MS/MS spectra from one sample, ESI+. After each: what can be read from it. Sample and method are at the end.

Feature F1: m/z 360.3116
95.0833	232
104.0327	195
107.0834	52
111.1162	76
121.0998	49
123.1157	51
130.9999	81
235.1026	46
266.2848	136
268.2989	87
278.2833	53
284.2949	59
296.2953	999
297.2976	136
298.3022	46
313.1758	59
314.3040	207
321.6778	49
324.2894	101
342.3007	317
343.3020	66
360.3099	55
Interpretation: Losses from the precursor: H2O to 342.3007, 2 H2O to 324.2894, CH2O2 to 314.3040, CH2O2 + H2O to 296.2953. Peaks explained: 342.3007 C20H40NO3+, 296.2953 C19H38NO+. Likely formula C20H41NO4 ([M+H]+, ion C20H42NO4+). Class: Fatty Acyls. Confidence 0.83. RT 10.3 min.

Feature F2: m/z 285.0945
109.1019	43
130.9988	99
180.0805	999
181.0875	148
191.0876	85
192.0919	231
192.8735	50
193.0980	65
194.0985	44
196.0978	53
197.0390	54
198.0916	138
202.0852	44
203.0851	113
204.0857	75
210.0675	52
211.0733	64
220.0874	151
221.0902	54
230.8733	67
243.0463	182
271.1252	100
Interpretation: Losses from the precursor: C3H6 to 243.0463. Ranked ion formulas (unconfirmed): C12H12F3N4O+ 0.09. RT 11.9 min.

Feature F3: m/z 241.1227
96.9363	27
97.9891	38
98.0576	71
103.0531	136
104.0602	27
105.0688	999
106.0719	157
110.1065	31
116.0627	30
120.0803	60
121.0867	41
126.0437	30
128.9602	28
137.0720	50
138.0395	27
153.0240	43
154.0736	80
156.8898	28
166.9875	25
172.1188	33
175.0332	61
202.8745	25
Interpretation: Tentative composition C16H17O2+. Confidence 0.69. RT 12.5 min.
Ranked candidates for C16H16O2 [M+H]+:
  Phenethyl phenylacetate, O=C(Cc1ccccc1)OCCc1ccccc1, p=0.10
  other, p=0.90

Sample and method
Source: Photorhabdus or Xenorhabdus
Mass spectrometer: impact
Preparation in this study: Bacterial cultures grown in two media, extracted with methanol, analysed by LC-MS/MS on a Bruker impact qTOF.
Sample: extract: methanol; material: bacterial culture extract; method: Bruker impact qTOF LC-MS/MS
Dataset: PhotoXeno Thai screen
